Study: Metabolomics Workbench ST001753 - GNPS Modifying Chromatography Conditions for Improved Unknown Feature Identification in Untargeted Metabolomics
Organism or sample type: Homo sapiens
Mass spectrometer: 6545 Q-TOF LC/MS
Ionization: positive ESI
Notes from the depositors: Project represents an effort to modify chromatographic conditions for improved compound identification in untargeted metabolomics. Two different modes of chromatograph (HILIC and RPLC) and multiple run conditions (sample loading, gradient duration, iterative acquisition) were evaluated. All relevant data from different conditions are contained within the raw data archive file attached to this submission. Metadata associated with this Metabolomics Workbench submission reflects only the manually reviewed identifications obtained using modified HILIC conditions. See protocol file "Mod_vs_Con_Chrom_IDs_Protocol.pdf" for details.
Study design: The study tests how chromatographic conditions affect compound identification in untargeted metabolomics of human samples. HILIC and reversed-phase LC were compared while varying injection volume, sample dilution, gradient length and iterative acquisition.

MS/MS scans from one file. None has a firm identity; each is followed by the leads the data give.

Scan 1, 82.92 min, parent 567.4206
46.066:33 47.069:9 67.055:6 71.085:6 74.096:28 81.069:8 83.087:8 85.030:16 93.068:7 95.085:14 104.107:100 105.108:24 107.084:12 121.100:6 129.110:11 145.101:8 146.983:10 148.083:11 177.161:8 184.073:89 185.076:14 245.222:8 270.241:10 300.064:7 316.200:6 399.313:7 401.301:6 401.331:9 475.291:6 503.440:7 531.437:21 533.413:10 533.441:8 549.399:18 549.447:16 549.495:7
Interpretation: Low-mass fragments fit 145.101 C11H13+, 104.107 C5H14NO+, 95.085 C7H11+, 74.096 C4H12N+, 71.085 C5H11+, 67.055 C5H7+, 46.066 C2H8N+. Possible markers: 104.107 (choline). No confident formula. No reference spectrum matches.

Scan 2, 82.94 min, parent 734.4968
87.102:2 140.067:5 184.073:100[C5H15NO4P+] 734.493:72[C38H73NO10P+ precursor]
Interpretation: Likely formula C38H72NO10P ([M+H]+, ion C38H73NO10P+). Likely class: Glycerophospholipids.

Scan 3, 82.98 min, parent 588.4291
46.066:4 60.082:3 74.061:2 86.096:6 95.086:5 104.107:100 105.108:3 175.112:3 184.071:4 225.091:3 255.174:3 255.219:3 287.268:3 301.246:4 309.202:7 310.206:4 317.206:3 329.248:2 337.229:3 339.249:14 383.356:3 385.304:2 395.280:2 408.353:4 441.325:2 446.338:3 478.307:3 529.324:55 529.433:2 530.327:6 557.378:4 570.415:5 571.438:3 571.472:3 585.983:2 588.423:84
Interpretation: Low-mass fragments fit 104.107 C5H14NO+, 95.086 C7H11+, 86.096 C5H12N+. Possible markers: 104.107 (choline). No confident formula. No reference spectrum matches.

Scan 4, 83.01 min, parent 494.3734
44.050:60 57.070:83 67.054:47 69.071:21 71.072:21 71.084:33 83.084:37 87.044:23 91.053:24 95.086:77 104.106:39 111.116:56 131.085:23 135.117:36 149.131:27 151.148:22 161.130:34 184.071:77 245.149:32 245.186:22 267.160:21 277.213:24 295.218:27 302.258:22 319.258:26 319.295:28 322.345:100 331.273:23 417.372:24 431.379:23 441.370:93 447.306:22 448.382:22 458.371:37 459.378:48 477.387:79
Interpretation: Low-mass fragments fit 151.148 C11H19+, 135.117 C10H15+, 131.085 C10H11+, 111.116 C8H15+, 104.106 C5H14NO+, 95.086 C7H11+, 87.044 C4H7O2+, 69.071 C5H9+, 67.054 C5H7+, 57.070 C4H9+, 44.050 C2H6N+. Possible markers: 104.106 (choline). No confident formula. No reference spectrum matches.

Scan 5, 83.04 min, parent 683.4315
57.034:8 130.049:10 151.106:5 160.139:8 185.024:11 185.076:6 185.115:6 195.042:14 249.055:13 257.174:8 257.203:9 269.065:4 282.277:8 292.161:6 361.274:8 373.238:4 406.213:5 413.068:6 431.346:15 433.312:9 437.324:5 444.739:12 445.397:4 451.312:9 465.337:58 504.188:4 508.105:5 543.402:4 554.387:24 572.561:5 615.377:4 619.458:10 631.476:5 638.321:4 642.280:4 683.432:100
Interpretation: Precursor loses C5H7NO3 to 554.387. Low-mass fragments fit 57.034 C3H5O+. No confident formula. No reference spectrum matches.

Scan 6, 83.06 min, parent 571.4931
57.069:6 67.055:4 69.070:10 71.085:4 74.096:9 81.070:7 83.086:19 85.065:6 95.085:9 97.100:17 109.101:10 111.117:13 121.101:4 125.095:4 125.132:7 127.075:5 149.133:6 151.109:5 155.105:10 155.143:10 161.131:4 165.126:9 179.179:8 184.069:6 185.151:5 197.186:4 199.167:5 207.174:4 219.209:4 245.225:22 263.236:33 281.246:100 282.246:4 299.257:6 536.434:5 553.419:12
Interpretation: Low-mass fragments fit 149.133 C11H17+, 125.132 C9H17+, 111.117 C8H15+, 109.101 C8H13+, 97.100 C7H13+, 95.085 C7H11+, 85.065 C5H9O+, 83.086 C6H11+, 81.070 C6H9+, 74.096 C4H12N+, 69.070 C5H9+, 57.069 C4H9+. No confident formula. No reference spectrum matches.

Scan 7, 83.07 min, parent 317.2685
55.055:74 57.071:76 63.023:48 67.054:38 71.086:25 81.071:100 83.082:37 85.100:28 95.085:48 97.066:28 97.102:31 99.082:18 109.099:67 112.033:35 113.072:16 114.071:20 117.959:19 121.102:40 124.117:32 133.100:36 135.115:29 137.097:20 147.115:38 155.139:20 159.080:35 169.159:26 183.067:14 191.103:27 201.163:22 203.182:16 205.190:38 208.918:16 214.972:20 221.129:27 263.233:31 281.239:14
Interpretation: The ion is C18H37O4+.

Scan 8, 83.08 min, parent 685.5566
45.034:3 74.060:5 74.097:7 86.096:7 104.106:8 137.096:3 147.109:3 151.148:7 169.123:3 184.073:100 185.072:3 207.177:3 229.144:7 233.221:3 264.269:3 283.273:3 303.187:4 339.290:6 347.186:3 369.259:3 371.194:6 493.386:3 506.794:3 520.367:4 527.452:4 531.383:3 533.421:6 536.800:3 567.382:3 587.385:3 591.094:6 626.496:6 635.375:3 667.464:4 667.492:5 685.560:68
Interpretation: Low-mass fragments fit 151.148 C11H19+, 104.106 C5H14NO+, 86.096 C5H12N+, 74.097 C4H12N+. No confident formula. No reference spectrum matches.

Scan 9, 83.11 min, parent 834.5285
86.098:5 107.048:1 125.002:2 146.980:1 155.103:1 184.071:19 321.177:1 322.051:1 345.272:1 357.061:2 435.230:1 449.341:1 502.352:1 542.820:2 629.459:2 651.458:12 652.428:1 652.467:2 676.452:1 745.408:1 763.600:1 766.478:1 775.449:24[C41H69NaO10P+ (loss of C3H9N)] 776.344:1 776.451:3 777.011:1 780.494:1 798.515:1 798.573:1 799.594:1 803.386:1 816.535:2 817.618:1 826.098:1 826.387:1 834.524:100[C44H78NNaO10P+ precursor]
Interpretation: Tentatively the lipid PC 36:5;O2 (C44H78NO10P, [M+Na]+).

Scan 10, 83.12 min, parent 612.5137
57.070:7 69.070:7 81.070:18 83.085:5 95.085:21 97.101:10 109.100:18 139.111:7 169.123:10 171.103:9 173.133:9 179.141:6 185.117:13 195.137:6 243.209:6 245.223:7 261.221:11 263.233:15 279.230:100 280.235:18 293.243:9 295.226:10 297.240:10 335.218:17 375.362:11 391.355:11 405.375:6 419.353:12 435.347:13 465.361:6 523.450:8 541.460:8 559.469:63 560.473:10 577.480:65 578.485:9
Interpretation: Low-mass fragments fit 173.133 C13H17+, 97.101 C7H13+, 95.085 C7H11+, 83.085 C6H11+, 81.070 C6H9+, 69.070 C5H9+, 57.070 C4H9+. No confident formula. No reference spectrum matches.

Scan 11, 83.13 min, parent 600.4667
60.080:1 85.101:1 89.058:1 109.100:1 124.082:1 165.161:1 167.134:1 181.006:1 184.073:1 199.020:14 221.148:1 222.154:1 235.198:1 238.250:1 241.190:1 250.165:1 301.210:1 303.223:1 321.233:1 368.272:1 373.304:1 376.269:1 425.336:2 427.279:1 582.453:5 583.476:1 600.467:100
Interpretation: Precursor loses H2O to 582.453. Low-mass fragments fit 60.080 C3H10N+. No confident formula. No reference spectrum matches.

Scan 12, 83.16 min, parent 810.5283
60.081:2 86.097:7[C5H12N+] 104.107:2 133.097:2 184.073:67[C5H15NO4P+] 185.092:2 301.113:2 405.317:2 459.342:2 481.232:2 503.391:1 624.369:2 639.465:1 774.551:2 792.502:5 810.525:100[C44H77NO10P+ precursor]
Interpretation: Likely formula C44H76NO10P ([M+H]+, ion C44H77NO10P+). Likely class: Glycerophospholipids.
Candidates, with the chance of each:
  4% CCCCCCCCCCCCCCCC(=O)OCC(COP(=O)([O-])OCC[N+](C)(C)C)OC(=O)CCCC=CCC1C=CC(=O)C1=CC1OC1CCCCC as [M+H]+
  3% CCCCCC=CC=CC(=O)CCCCCCCC(=O)OC(COC(=O)CCCCCCCCc1oc(CCC)c(C)c1C)COP(=O)(O)OCC[N+](C)(C)C as [M+H]+
  3% CCC=CCC(O)C=CC=CCCCCCCCC(=O)OC(COC(=O)CCCCCCCCc1oc(CCC)c(C)c1C)COP(=O)(O)OCC[N+](C)(C)C as [M+H]+
  3% CCC=CCC(O)C=CC=CCCCCCCCC(=O)OCC(COP(=O)(O)OCC[N+](C)(C)C)OC(=O)CCCCCCCCc1oc(CCC)c(C)c1C as [M+H]+
  87% not listed

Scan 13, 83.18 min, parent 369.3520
57.070:50[C4H9+] 69.069:26[C5H9+] 71.086:24[C5H11+] 81.070:47[C6H9+] 83.086:41[C6H11+] 85.101:32[C6H13+] 93.071:36 95.085:52[C7H11+] 107.081:14 109.100:14[C8H13+] 123.116:12[C9H15+] 124.121:14 137.133:15[C10H17+] 147.117:27[C11H15+] 148.120:12 158.189:100 159.116:12[C12H15+] 161.130:35 163.147:23[C12H19+] 172.988:24 173.131:16 175.146:32 179.102:15 183.044:18 186.219:83 201.020:24 201.164:12[C15H21+] 203.178:37[C15H23+] 215.178:24[C16H23+] 229.194:12[C17H25+] 233.226:26[C17H29+] 243.209:30[C18H27+] 257.222:18 273.258:18[C20H33+ (loss of C7H12)] 313.289:20[C23H37+ (loss of C4H8)] 369.348:89[C27H45+ precursor]
Interpretation: Tentative composition C27H45+.

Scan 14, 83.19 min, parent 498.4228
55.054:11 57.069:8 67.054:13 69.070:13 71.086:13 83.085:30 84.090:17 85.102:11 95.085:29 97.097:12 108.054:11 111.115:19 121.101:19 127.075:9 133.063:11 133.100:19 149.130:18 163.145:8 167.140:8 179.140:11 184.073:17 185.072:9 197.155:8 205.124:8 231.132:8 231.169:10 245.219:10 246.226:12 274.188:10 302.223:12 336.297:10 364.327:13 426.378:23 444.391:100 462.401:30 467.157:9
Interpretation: Precursor loses 2 H2O to 462.401, 3 H2O to 444.391. Low-mass fragments fit 121.101 C9H13+, 95.085 C7H11+, 85.102 C6H13+, 83.085 C6H11+, 71.086 C5H11+, 69.070 C5H9+, 67.054 C5H7+, 57.069 C4H9+, 55.054 C4H7+. No confident formula. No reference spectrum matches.

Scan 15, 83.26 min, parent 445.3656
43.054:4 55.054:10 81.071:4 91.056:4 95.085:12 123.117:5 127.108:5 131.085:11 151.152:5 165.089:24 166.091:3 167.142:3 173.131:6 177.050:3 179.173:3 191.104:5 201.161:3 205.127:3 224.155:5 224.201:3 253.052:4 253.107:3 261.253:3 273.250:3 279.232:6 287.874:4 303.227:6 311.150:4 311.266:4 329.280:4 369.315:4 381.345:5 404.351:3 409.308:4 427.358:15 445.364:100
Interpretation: Low-mass fragments fit 123.117 C9H15+, 95.085 C7H11+, 81.071 C6H9+, 55.054 C4H7+, 43.054 C3H7+. No confident formula. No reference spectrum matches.

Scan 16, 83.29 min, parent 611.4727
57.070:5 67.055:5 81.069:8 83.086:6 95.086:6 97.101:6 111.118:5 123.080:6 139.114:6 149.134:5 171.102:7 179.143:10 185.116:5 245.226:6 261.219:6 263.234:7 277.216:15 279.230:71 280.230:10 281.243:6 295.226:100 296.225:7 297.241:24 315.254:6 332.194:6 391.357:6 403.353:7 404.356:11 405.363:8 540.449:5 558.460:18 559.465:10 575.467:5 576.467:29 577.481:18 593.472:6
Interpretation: Precursor loses H2S to 577.481. Low-mass fragments fit 111.118 C8H15+, 97.101 C7H13+, 95.086 C7H11+, 83.086 C6H11+, 67.055 C5H7+, 57.070 C4H9+. No confident formula. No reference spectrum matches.
